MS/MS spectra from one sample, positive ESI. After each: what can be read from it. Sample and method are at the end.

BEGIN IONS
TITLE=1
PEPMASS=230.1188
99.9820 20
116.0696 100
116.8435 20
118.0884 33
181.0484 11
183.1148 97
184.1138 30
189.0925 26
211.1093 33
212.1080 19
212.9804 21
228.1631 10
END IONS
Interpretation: Ion formula probably C11H20NO2S+. This scan alone may not settle the call. Elutes at 94 s.

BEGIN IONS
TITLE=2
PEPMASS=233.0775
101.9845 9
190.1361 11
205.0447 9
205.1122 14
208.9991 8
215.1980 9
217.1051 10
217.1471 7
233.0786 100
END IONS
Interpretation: Ion formula probably C11H14NaO4+. This scan alone may not settle the call. Elutes at 97 s.

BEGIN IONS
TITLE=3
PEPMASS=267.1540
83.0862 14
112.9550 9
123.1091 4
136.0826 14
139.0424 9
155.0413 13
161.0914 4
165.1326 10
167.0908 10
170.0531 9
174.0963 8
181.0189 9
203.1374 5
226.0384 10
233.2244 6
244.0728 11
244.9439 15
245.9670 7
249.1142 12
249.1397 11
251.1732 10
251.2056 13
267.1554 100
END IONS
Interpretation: Ion formula probably C13H24NaO4+. This scan alone may not settle the call. Elutes at 100 s.

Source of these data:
Source: Homo sapiens
MS platform: maXis
Study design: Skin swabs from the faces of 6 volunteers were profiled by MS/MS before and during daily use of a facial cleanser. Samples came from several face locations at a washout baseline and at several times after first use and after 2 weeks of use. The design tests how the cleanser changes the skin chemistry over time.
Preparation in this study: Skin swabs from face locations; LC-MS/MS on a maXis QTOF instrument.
Time: end of washout, week 4
Material: facial skin swab
Treatment: no cleanser (washout, water only)
Study: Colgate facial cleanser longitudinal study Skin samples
